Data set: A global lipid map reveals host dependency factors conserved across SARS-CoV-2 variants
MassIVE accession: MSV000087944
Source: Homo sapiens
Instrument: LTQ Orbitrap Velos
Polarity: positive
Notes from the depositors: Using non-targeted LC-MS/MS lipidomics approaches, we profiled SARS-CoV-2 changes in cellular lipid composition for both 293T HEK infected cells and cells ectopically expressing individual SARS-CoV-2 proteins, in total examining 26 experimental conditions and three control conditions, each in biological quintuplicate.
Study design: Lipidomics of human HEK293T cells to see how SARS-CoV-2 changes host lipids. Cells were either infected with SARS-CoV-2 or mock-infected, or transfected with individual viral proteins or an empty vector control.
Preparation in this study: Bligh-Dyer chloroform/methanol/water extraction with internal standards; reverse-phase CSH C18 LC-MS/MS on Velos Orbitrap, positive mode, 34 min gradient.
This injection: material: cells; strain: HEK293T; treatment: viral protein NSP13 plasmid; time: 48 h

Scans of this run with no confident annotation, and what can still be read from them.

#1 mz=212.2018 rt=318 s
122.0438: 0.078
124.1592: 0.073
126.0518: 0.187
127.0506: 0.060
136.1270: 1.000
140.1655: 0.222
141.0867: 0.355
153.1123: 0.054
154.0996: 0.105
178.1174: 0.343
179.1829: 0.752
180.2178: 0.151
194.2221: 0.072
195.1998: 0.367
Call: Tentative composition C13H26NO+. Some main peaks are unassigned, so the spectrum may be mixed.

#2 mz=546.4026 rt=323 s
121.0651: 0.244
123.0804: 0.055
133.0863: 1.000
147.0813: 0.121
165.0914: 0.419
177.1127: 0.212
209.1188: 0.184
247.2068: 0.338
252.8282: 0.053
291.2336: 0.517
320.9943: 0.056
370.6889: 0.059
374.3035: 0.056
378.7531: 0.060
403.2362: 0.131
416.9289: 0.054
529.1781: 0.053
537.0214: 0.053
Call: [M+NH4]+ of C29H52O8; a weak lead is CCCCCCCCCc1ccc(OCCOCCOCCOCCOCCOCCOCCO)cc1 or something close to it. Estimated probability 0.51.
Candidates for C29H52O8 [M+NH4]+, with the chance of each: CCCCCCCCCc1ccc(OCCOCCOCCOCCOCCOCCOCCO)cc1, p=0.21 | CCCCCCC(C)(C)c1ccc(OCCOCCOCCOCCOCCOCCOCCO)cc1, p=0.17 | none of these, p=0.62
Annotated peaks: 291.2336 = C19H31O2+ | 247.2068 = C17H27O+ | 209.1188 = C12H17O3+ | 165.0914 = C10H13O2+ | 147.0813 = C10H11O+ | 123.0804 = C8H11O+ | 121.0651 = C8H9O+

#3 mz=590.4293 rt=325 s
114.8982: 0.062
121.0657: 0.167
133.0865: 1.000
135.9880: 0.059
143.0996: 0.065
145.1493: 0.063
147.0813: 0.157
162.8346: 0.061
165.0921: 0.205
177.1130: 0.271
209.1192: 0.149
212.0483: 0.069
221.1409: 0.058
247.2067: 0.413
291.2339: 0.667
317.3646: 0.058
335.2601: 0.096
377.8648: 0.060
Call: [M+NH4]+ of C31H56O9; a weak lead is CCCCCCCCCc1ccc(OCCOCCOCCOCCOCCOCCOCCOCCO)cc1 or something close to it. Estimated probability 0.52.
Candidates for C31H56O9 [M+NH4]+, with the chance of each: CCCCCCCCCc1ccc(OCCOCCOCCOCCOCCOCCOCCOCCO)cc1, p=0.29 | CCC(C)CCC(CC)c1ccc(OCCOCCOCCOCCOCCOCCOCCOCCO)cc1, p=0.04 | CCCCCCC(C)(C)c1ccc(OCCOCCOCCOCCOCCOCCOCCOCCO)cc1, p=0.04 | CCCCC(CCCC)c1ccc(OCCOCCOCCOCCOCCOCCOCCOCCO)cc1, p=0.03 | none of these, p=0.60
Annotated peaks: 291.2339 = C19H31O2+ | 247.2067 = C17H27O+ | 165.0921 = C10H13O2+ | 147.0813 = C10H11O+ | 121.0657 = C8H9O+

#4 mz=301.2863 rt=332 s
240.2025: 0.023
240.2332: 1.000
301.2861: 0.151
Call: Ion C17H37N2O2+, likely [M+H]+ of C17H36N2O2; structure open. This scan alone may not settle the call. Estimated probability 0.88.
Candidates for C17H36N2O2 [M+H]+, with the chance of each: lauramidopropyl dimethylamine oxide, CCCCCCCCCCCC(=O)NCCC[N+](C)(C)[O-], p=0.41 | none of these, p=0.59
Annotated peaks: 301.2861 = C17H37N2O2+ (precursor) | 240.2332 = C15H30NO+

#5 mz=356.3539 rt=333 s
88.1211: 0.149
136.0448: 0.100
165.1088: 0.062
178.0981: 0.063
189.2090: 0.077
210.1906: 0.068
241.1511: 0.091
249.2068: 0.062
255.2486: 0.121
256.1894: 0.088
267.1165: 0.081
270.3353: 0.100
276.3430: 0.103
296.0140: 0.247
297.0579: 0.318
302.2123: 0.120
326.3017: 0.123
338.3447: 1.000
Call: The ion is C22H46NO2+. Some main peaks are unassigned, so the spectrum may be mixed.

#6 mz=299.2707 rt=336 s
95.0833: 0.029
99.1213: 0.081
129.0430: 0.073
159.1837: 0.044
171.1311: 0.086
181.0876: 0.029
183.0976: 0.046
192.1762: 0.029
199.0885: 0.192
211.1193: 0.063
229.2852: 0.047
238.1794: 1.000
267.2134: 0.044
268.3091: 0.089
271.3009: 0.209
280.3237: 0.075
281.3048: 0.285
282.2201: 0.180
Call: Tentative composition C17H35N2O2+. This scan alone may not settle the call. Some main peaks are unassigned, so the spectrum may be mixed.

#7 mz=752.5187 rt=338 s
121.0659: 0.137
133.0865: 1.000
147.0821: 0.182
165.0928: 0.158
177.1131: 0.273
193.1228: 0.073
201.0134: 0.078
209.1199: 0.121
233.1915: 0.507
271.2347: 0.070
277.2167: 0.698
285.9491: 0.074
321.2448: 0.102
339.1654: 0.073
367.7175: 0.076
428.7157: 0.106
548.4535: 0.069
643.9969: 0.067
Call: [M+NH4]+ of C38H70O13; a weak lead is CC(C)(C)CC(C)(C)c1ccc(OCCOCCOCCOCCOCCOCCOCCOCCOCCOCCOCCOCCO)cc1 or something close to it. Estimated probability 0.51.
Candidates for C38H70O13 [M+NH4]+, with the chance of each: CC(C)(C)CC(C)(C)c1ccc(OCCOCCOCCOCCOCCOCCOCCOCCOCCOCCOCCOCCO)cc1, p=0.42 | CCCCCCCCc1ccc(OCCOCCOCCOCCOCCOCCOCCOCCOCCOCCOCCOCCO)cc1, p=0.17 | none of these, p=0.41
Annotated peaks: 548.4535 = C30H62NO7+ | 339.1654 = C14H27O9+ | 321.2448 = C20H33O3+ | 277.2167 = C18H29O2+ | 233.1915 = C16H25O+ | 209.1199 = C15H15N+• | 193.1228 = C12H17O2+ | 177.1131 = C8H17O4+ | 133.0865 = C6H13O3+ | 121.0659 = C8H9O+

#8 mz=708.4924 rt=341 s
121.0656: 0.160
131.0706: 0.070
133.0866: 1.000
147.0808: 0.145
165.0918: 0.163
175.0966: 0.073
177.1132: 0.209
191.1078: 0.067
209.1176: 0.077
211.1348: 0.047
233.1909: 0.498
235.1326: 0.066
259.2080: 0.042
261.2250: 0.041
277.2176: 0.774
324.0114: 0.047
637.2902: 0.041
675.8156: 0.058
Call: Ion C36H70NO12+, likely [M+NH4]+ of C36H66O12; structure open. Estimated probability 0.88.
Candidates for C36H66O12 [M+NH4]+, with the chance of each: Octoxynol-11, CC(C)(C)CC(C)(C)c1ccc(OCCOCCOCCOCCOCCOCCOCCOCCOCCOCCOCCO)cc1, p=0.44 | CCCCCCCCc1ccc(OCCOCCOCCOCCOCCOCCOCCOCCOCCOCCOCCO)cc1, p=0.20 | none of these, p=0.36
Annotated peaks: 277.2176 = C18H29O2+ | 233.1909 = C16H25O+ | 209.1176 = C12H17O3+ | 191.1078 = C12H15O2+ | 177.1132 = C8H17O4+ | 175.0966 = C8H15O4+ | 165.0918 = C10H13O2+ | 147.0808 = C10H11O+ | 133.0866 = C6H13O3+ | 131.0706 = C6H11O3+ | 121.0656 = C8H9O+

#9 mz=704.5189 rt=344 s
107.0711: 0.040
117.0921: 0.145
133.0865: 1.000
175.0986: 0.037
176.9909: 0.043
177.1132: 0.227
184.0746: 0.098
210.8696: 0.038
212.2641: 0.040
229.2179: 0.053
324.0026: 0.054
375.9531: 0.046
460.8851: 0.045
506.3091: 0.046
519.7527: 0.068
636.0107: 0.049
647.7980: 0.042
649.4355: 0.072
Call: [M+NH4]+ of C34H70O13; a weak lead is CCCCCCCCCCOCCOCCOCCOCCOCCOCCOCCOCCOCCOCCOCCOCCO or something close to it. Class: Organooxygen compounds. Estimated probability 0.53.
Candidates for C34H70O13 [M+NH4]+, with the chance of each: CCCCCCCCCCOCCOCCOCCOCCOCCOCCOCCOCCOCCOCCOCCOCCO, p=0.53 | none of these, p=0.47
Annotated peaks: 229.2179 = C14H29O2+ | 177.1132 = C8H17O4+ | 133.0865 = C6H13O3+ | 117.0921 = C6H13O2+

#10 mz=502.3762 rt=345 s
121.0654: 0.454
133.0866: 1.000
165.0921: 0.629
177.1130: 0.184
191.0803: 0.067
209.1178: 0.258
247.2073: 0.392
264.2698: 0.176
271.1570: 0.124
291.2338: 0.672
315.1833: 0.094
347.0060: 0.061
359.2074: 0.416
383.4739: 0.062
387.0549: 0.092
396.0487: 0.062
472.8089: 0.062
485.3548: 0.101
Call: [M+NH4]+ of C27H48O7; a weak lead is CCCCCCCCCc1ccc(OCCOCCOCCOCCOCCOCCO)cc1 or something close to it. Class: Benzene and substituted derivatives. Estimated probability 0.51.
Candidates for C27H48O7 [M+NH4]+, with the chance of each: CCCCCCCCCc1ccc(OCCOCCOCCOCCOCCOCCO)cc1, p=0.37 | CCCCCCC(C)(C)c1ccc(OCCOCCOCCOCCOCCOCCO)cc1, p=0.29 | CCC(C)CCC(CC)c1ccc(OCCOCCOCCOCCOCCOCCO)cc1, p=0.04 | none of these, p=0.30
Annotated peaks: 359.2074 = C18H31O7+ | 271.1570 = C17H21NO2+• | 264.2698 = C18H34N+ | 247.2073 = C17H27O+ | 209.1178 = C12H17O3+ | 165.0921 = C10H13O2+ | 121.0654 = C8H9O+

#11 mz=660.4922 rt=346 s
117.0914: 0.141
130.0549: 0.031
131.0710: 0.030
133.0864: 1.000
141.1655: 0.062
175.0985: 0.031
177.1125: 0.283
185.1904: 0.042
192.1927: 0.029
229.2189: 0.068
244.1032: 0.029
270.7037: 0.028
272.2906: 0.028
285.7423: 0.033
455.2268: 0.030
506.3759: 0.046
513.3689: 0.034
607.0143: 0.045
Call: [M+NH4]+ of C32H66O12; a weak lead is CCCCCCCCCCOCCOCCOCCOCCOCCOCCOCCOCCOCCOCCOCCO or something close to it. Class: Organooxygen compounds. Estimated probability 0.65.
Candidates for C32H66O12 [M+NH4]+, with the chance of each: CCCCCCCCCCOCCOCCOCCOCCOCCOCCOCCOCCOCCOCCOCCO, p=0.65 | CC(C)CCCCCCCOCCOCCOCCOCCOCCOCCOCCOCCOCCOCCOCCO, p=0.03 | none of these, p=0.32
Annotated peaks: 185.1904 = C12H25O+ | 177.1125 = C8H17O4+ | 133.0864 = C6H13O3+ | 117.0914 = C6H13O2+

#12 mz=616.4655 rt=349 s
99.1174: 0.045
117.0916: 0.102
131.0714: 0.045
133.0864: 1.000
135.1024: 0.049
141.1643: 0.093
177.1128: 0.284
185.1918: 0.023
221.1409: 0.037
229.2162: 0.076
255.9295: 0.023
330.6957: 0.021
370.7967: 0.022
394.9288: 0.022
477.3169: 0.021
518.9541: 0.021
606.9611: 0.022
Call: [M+NH4]+ of C30H62O11; a weak lead is CCCCCCCCCCOCCOCCOCCOCCOCCOCCOCCOCCOCCOCCO or something close to it. Class: Organooxygen compounds. Estimated probability 0.58.
Candidates for C30H62O11 [M+NH4]+, with the chance of each: CCCCCCCCCCOCCOCCOCCOCCOCCOCCOCCOCCOCCOCCO, p=0.58 | none of these, p=0.42
Annotated peaks: 229.2162 = C14H29O2+ | 177.1128 = C8H17O4+ | 141.1643 = C10H21+ | 135.1024 = C6H15O3+ | 133.0864 = C6H13O3+ | 131.0714 = C6H11O3+ | 117.0916 = C6H13O2+ | 99.1174 = C7H15+

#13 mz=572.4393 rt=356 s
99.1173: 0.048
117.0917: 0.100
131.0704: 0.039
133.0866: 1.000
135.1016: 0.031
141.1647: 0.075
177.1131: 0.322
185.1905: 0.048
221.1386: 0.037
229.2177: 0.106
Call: [M+NH4]+ of C28H58O10; a weak lead is CCCCCCCCCCOCCOCCOCCOCCOCCOCCOCCOCCOCCO or something close to it. Class: Organooxygen compounds. Estimated probability 0.50.
Candidates for C28H58O10 [M+NH4]+, with the chance of each: CCCCCCCCCCOCCOCCOCCOCCOCCOCCOCCOCCOCCO, p=0.50 | CC(C)CCCCCCCOCCOCCOCCOCCOCCOCCOCCOCCOCCO, p=0.05 | none of these, p=0.45
Annotated peaks: 229.2177 = C14H29O2+ | 185.1905 = C12H25O+ | 177.1131 = C8H17O4+ | 141.1647 = C10H21+ | 133.0866 = C6H13O3+ | 117.0917 = C6H13O2+ | 99.1173 = C7H15+

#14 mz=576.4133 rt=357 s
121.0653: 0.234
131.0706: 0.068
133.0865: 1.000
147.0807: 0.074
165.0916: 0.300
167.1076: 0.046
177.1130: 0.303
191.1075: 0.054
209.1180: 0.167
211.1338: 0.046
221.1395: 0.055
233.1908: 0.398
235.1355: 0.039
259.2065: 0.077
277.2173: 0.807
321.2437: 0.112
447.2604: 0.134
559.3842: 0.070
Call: Tentatively Anapoe-X-114, CC(C)(C)CC(C)(C)c1ccc(OCCOCCOCCOCCOCCOCCOCCOCCO)cc1 (C30H54O9, [M+NH4]+). Class: Benzene and substituted derivatives. Estimated probability 0.61.
Candidates for C30H54O9 [M+NH4]+, with the chance of each: Anapoe-X-114, CC(C)(C)CC(C)(C)c1ccc(OCCOCCOCCOCCOCCOCCOCCOCCO)cc1, p=0.61 | none of these, p=0.39
Annotated peaks: 559.3842 = C30H55O9+ | 447.2604 = C22H39O9+ | 277.2173 = C18H29O2+ | 259.2065 = C18H27O+ | 233.1908 = C16H25O+ | 221.1395 = C10H21O5+ | 211.1338 = C12H19O3+ | 209.1180 = C12H17O3+ | 191.1075 = C12H15O2+ | 177.1130 = C8H17O4+ | 167.1076 = C10H15O2+ | 165.0916 = C10H13O2+ | 147.0807 = C10H11O+ | 133.0865 = C6H13O3+ | 131.0706 = C6H11O3+ | 121.0653 = C8H9O+

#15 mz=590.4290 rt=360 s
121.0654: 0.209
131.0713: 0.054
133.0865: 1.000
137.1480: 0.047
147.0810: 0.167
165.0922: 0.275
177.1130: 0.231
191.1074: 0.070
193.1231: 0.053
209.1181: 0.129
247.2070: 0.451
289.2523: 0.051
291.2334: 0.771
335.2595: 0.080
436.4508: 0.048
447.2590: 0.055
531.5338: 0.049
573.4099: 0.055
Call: [M+NH4]+ of C31H56O9; a weak lead is CCCCCCCCCc1ccc(OCCOCCOCCOCCOCCOCCOCCOCCO)cc1 or something close to it. Estimated probability 0.52.
Candidates for C31H56O9 [M+NH4]+, with the chance of each: CCCCCCCCCc1ccc(OCCOCCOCCOCCOCCOCCOCCOCCO)cc1, p=0.29 | CCC(C)CCC(CC)c1ccc(OCCOCCOCCOCCOCCOCCOCCOCCO)cc1, p=0.04 | CCCCCCC(C)(C)c1ccc(OCCOCCOCCOCCOCCOCCOCCOCCO)cc1, p=0.04 | CCCCC(CCCC)c1ccc(OCCOCCOCCOCCOCCOCCOCCOCCO)cc1, p=0.03 | none of these, p=0.60
Annotated peaks: 447.2590 = C22H39O9+ | 291.2334 = C19H31O2+ | 247.2070 = C17H27O+ | 209.1181 = C12H17O3+ | 193.1231 = C12H17O2+ | 191.1074 = C12H15O2+ | 165.0922 = C10H13O2+ | 147.0810 = C10H11O+ | 131.0713 = C6H11O3+ | 121.0654 = C8H9O+

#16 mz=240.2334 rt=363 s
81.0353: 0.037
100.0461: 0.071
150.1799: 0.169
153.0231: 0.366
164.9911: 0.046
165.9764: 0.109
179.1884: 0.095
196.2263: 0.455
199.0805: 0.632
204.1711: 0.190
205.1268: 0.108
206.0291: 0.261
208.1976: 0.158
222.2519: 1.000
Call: Tentative composition C15H30NO+. This scan alone may not settle the call. Some main peaks are unassigned, so the spectrum may be mixed.

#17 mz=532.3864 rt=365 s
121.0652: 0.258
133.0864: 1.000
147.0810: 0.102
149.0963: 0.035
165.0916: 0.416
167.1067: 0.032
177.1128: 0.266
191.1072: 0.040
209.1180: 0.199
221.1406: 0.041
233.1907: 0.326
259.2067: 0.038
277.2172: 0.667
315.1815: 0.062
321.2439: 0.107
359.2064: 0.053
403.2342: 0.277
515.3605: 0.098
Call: [M+NH4]+ of C28H50O8, probably CC(C)(C)CC(C)(C)c1ccc(OCCOCCOCCOCCOCCOCCOCCO)cc1. Class: Benzene and substituted derivatives. Estimated probability 0.74.
Candidates for C28H50O8 [M+NH4]+, with the chance of each: CC(C)(C)CC(C)(C)c1ccc(OCCOCCOCCOCCOCCOCCOCCO)cc1, p=0.74 | none of these, p=0.26
Annotated peaks: 515.3605 = C28H51O8+ | 403.2342 = C20H35O8+ (piece *c1ccc(OCCOCCOCCOCCOCCOCCOCCO)cc1) | 315.1815 = C16H27O6+ | 277.2172 = C18H29O2+ (piece *CCOCCOc1ccc(C(C)(C)CC(C)(C)C)cc1) | 233.1907 = C16H25O+ (piece *CCOc1ccc(C(C)(C)CC(C)(C)C)cc1) | 209.1180 = C12H17O3+ | 191.1072 = C12H15O2+ | 165.0916 = C10H13O2+ | 147.0810 = C10H11O+ | 121.0652 = C8H9O+

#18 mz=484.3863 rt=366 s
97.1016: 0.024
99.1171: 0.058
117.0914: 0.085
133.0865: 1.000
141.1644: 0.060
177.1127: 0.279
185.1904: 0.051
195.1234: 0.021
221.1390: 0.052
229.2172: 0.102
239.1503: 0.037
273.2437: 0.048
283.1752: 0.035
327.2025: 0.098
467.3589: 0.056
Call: [M+NH4]+ of C24H50O8; a weak lead is CCCCCCCCCCOCCOCCOCCOCCOCCOCCOCCO or something close to it. Class: Organooxygen compounds. Estimated probability 0.56.
Candidates for C24H50O8 [M+NH4]+, with the chance of each: CCCCCCCCCCOCCOCCOCCOCCOCCOCCOCCO, p=0.56 | CC(C)CCCCCCCOCCOCCOCCOCCOCCOCCOCCO, p=0.04 | none of these, p=0.40
Annotated peaks: 467.3589 = C24H51O8+ | 327.2025 = C14H31O8+ | 229.2172 = C14H29O2+ | 221.1390 = C10H21O5+ | 185.1904 = C12H25O+ | 177.1127 = C8H17O4+ | 141.1644 = C10H21+ | 133.0865 = C6H13O3+ | 117.0914 = C6H13O2+ | 99.1171 = C7H15+

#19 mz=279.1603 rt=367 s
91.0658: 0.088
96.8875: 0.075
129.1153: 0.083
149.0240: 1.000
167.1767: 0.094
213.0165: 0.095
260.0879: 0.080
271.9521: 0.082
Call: Ion C16H23O4+, likely [M+H]+ of C16H22O4; structure open. Class: Benzene and substituted derivatives. Estimated probability 0.90.
Candidates for C16H22O4 [M+H]+, with the chance of each: Dibutyl phthalate, CCCCOC(=O)c1ccccc1C(=O)OCCCC, p=0.35 | Diisobutyl phthalate, CC(C)COC(=O)c1ccccc1C(=O)OCC(C)C, p=0.06 | Octyl hydrogen phthalate, CCCCCCCCOC(=O)c1ccccc1C(=O)O, p=0.05 | MEHP, CCCCC(CC)COC(=O)c1ccccc1C(=O)O, p=0.04 | none of these, p=0.50
Annotated peaks: 149.0240 = C8H5O3+

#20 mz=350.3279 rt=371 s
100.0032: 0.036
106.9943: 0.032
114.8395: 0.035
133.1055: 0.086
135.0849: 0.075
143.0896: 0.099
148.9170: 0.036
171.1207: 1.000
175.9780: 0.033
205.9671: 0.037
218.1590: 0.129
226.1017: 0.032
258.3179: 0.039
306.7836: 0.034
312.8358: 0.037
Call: Tentative composition C19H44NO4+. The call may need more than this one scan. Some main peaks are unassigned, so the spectrum may be mixed.

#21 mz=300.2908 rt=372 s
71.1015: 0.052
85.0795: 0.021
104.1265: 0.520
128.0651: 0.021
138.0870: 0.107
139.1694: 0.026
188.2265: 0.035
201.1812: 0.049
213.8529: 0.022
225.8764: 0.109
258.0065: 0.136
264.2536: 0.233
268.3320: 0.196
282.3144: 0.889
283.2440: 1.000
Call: The ion is C18H38NO2+. Some main peaks are unassigned, so the spectrum may be mixed.

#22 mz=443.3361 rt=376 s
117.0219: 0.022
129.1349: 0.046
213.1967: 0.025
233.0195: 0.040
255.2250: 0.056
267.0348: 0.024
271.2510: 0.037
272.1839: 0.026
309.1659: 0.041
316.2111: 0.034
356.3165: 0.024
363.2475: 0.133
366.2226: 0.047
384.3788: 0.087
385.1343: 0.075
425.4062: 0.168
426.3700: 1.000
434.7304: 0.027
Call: Tentative composition C23H48NaO6+. This ion alone may not settle the call. Some main peaks are unassigned, so the spectrum may be mixed.

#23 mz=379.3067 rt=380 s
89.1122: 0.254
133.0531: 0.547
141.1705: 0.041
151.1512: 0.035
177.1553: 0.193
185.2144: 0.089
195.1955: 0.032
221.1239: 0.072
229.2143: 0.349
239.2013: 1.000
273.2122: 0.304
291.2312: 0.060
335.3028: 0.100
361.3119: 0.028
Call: The ion is C20H43O6+. This scan alone may not settle the call. Some main peaks are unassigned, so the spectrum may be mixed.

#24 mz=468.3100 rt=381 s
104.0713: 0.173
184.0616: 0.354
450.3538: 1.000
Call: Tentative composition C22H47NO7P+. This scan alone may not settle the call. Some main peaks are unassigned, so the spectrum may be mixed.

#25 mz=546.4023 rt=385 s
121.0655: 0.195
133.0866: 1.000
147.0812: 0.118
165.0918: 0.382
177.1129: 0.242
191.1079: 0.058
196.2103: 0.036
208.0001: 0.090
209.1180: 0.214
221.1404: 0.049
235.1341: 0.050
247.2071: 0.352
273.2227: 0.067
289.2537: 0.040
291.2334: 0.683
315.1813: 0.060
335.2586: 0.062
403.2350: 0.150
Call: [M+NH4]+ of C29H52O8; a weak lead is CCCCCCCCCc1ccc(OCCOCCOCCOCCOCCOCCOCCO)cc1 or something close to it. Estimated probability 0.51.
Candidates for C29H52O8 [M+NH4]+, with the chance of each: CCCCCCCCCc1ccc(OCCOCCOCCOCCOCCOCCOCCO)cc1, p=0.21 | CCCCCCC(C)(C)c1ccc(OCCOCCOCCOCCOCCOCCOCCO)cc1, p=0.17 | none of these, p=0.62
Annotated peaks: 403.2350 = C20H35O8+ | 315.1813 = C16H27O6+ | 291.2334 = C19H31O2+ | 273.2227 = C19H29O+ | 247.2071 = C17H27O+ | 235.1341 = C14H19O3+ | 209.1180 = C12H17O3+ | 191.1079 = C12H15O2+ | 165.0918 = C10H13O2+ | 147.0812 = C10H11O+ | 121.0655 = C8H9O+
